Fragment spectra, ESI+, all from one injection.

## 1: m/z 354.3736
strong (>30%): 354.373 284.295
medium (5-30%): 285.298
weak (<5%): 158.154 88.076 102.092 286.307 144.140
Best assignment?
Ion C23H48NO+, likely [M+H]+ of C23H47NO; structure open. Confidence 1.00. Retention 607 s.
Ranked candidates for C23H47NO [M+H]+: amylamine-C18:0, CCCCCCCCCCCCCCCCCC(=O)NCCCCC 0.30 | N-(3-methylbutyl)octadecanamide, CCCCCCCCCCCCCCCCCC(=O)NCCC(C)C 0.14 | CCCCCNC(=O)CCCCCCCCCCCCCCC(C)C (in silico) 0.05 | CCCCCCCCCCCCCCCCCC(=O)NCC(C)CC (in silico) 0.04 | none of these 0.47

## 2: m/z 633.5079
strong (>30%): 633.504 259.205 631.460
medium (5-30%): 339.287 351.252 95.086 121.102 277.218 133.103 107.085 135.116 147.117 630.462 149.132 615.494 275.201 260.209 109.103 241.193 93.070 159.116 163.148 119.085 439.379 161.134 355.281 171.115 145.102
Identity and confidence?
Tentative composition C37H70NaO6+. Retention 610 s.

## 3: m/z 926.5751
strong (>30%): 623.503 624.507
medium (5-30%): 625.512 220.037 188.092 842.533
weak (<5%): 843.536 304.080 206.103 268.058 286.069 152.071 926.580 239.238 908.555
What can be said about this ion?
Tentatively CCC=CCC=CCC=CCC=CCC=CCC=CCCC(=O)OC(COC(=O)CCCCCCCCCCCCCCC)COP(=O)(O)OCCNCC1(O)OCC(O)C(O)C1O or a related isomer (C49H84NO13P, [M+H]+). Confidence 0.57. Retention 616 s.
Ranked candidates for C49H84NO13P [M+H]+: CCC=CCC=CCC=CCC=CCC=CCC=CCCC(=O)OC(COC(=O)CCCCCCCCCCCCCCC)COP(=O)(O)OCCNCC1(O)OCC(O)C(O)C1O 0.57 | none of these 0.43

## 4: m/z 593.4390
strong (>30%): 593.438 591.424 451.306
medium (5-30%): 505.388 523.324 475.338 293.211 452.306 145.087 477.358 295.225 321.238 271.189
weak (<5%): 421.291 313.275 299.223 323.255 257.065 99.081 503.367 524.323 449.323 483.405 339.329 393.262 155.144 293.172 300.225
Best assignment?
Tentative composition C33H62NaO7+. This scan alone may not settle the call. Retention 618 s.

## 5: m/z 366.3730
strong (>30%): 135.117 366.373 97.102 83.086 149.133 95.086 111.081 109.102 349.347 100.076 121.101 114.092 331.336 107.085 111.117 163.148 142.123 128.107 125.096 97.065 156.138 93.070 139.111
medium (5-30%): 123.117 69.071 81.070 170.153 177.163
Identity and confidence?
Neutral losses: NH3 to 349.347, H2O + NH3 to 331.336. Tentatively the lipid FA 24:1 amide (C24H47NO, [M+H]+). Confidence 0.54. Retention 620 s.

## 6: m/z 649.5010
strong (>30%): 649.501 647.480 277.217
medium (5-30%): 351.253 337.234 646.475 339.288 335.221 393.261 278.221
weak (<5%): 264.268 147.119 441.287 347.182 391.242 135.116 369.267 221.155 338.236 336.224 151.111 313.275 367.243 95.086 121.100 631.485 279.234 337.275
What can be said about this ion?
Tentative composition C37H70NaO7+. This scan alone may not settle the call. Retention 622 s.

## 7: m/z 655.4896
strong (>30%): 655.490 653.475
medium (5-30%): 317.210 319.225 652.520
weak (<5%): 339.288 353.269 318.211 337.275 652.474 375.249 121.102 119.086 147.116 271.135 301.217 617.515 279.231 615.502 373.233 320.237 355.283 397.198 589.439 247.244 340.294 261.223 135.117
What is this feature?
Tentative composition C39H68NaO6+. This scan alone may not settle the call. Retention 626 s.

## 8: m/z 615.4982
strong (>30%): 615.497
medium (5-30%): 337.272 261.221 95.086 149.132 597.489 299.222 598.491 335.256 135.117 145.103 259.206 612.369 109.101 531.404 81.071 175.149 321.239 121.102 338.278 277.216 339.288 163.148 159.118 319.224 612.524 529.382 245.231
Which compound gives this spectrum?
Neutral losses: H2O to 597.489. Ion formula C39H67O5+; adduct and structure open. Confidence 0.98. Retention 629 s.

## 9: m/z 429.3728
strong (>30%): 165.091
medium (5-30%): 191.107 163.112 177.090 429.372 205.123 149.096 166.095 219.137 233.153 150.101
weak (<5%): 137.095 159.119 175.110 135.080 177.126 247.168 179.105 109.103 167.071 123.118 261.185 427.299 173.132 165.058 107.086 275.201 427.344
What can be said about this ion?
Ion formula C29H49O2+; adduct and structure open. This scan alone may not settle the call. Confidence 0.96. Retention 634 s.
Ranked candidates for C29H48O2 [M+H]+: Cc1c(C)c2c(c(C)c1O)CCC(C)(C=CCC(C)CCCC(C)CCCC(C)C)O2 0.23 | none of these 0.77

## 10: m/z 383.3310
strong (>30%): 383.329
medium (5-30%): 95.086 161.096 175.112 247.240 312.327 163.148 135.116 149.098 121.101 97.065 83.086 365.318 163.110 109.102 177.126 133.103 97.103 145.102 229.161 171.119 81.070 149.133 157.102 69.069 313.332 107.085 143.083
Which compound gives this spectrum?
Low-mass fragments fit 163.148 C12H19+, 161.096 C11H13O+, 149.133 C11H17+, 145.102 C11H13+, 109.102 C8H13+, 97.065 C6H9O+, 95.086 C7H11+, 81.070 C6H9+. Retention 639 s.

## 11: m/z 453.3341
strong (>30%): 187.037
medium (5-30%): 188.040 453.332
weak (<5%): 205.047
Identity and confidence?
Tentative composition C28H46NaO3+. Confidence 0.58. Retention 640 s.
Ranked candidates for C28H46O3 [M+Na]+: Cc1c(O)cc2c(c1C=O)OC(C)(CCCC(C)CCCC(C)CCCC(C)C)CC2 0.11 | Cc1cc(O)c(C=O)c2c1OC(C)(CCCC(C)CCCC(C)CCCC(C)C)CC2 0.10 | CC(=O)c1c(O)ccc2c1OC(C)(CCCC(C)CCCC(C)CCCC(C)C)CC2 0.06 | CC(=O)c1cc2c(cc1O)OC(C)(CCCC(C)CCCC(C)CCCC(C)C)CC2 0.04 | none of these 0.69

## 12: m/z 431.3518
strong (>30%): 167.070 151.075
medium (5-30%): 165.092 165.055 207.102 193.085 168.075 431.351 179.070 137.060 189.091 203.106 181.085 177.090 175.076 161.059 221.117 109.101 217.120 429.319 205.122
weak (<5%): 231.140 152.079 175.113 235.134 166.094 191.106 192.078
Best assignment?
Ion C28H47O3+, likely [M+H]+ of C28H46O3; structure open. Confidence 0.72. Retention 641 s.
Ranked candidates for C28H46O3 [M+H]+: CC1=C(C)C2=C(CCC(C)(CCCC(C)CCCC(C)CCCC(C)C)O2)C(=O)C1=O 0.11 | CC(=CCC1=C(O)C(C)=C(C)C(=O)C1=O)CCCC(C)CCCC(C)CCCC(C)C 0.06 | Cc1c(O)cc2c(c1C)OC(C)(CCCC(C)CCCC(C)CCCC(C)C)CC2=O 0.05 | Cc1c(O)cc2c(c1C=O)OC(C)(CCCC(C)CCCC(C)CCCC(C)C)CC2 0.03 | none of these 0.75

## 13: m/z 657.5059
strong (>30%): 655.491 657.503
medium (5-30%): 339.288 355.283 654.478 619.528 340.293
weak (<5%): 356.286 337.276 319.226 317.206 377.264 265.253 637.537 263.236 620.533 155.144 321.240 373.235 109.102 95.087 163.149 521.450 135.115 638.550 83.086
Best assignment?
Ion formula C39H70NaO6+; adduct and structure open. Retention 641 s.

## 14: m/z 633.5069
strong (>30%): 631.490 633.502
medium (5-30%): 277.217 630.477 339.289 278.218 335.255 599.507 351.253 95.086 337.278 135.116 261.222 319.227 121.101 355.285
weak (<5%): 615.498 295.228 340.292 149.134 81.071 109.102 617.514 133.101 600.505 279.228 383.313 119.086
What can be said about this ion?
Tentative composition C37H70NaO6+. This scan alone may not settle the call. Retention 644 s.

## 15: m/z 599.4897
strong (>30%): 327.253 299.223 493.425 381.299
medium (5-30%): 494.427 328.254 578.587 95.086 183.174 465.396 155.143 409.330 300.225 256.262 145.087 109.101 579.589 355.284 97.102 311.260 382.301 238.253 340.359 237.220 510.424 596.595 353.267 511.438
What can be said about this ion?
Tentative composition C35H67O7+. Confidence 0.54. Retention 644 s.

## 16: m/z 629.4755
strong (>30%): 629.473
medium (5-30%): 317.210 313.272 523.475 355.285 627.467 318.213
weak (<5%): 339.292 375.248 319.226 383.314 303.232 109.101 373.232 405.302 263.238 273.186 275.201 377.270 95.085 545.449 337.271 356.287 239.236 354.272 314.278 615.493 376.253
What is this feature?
Tentative composition C37H66NaO6+. Confidence 0.79. Retention 646 s.

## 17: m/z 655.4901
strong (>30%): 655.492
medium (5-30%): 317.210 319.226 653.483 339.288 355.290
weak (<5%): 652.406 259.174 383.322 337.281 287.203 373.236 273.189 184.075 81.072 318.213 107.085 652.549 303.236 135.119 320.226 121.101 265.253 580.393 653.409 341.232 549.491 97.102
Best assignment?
Tentative composition C39H68NaO6+. This scan alone may not settle the call. Retention 651 s.

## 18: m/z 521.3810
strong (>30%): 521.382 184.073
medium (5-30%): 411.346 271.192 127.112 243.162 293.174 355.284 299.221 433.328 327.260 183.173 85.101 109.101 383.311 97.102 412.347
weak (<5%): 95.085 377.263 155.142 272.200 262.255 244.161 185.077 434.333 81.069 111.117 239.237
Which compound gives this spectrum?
Low-mass fragments fit 127.112 C8H15O+, 111.117 C8H15+, 109.101 C8H13+, 85.101 C6H13+. Retention 652 s.

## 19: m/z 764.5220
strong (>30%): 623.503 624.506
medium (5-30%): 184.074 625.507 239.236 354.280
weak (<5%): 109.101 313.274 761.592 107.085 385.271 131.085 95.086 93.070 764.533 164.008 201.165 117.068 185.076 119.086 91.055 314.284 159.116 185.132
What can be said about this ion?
Neutral losses: C2H8NO4P to 623.503. Ion formula C43H75NO8P+; adduct and structure open. Retention 652 s.

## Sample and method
Source given for the study: food metagenome
Mass spectrometer: maXis
This injection: material: food and beverage; extract: ethanol; method: C18 RP-UHPLC, Bruker maXis Impact Q-TOF, positive mode LC-MS/MS
Data set: Global Foodomics dataset 3500
Repository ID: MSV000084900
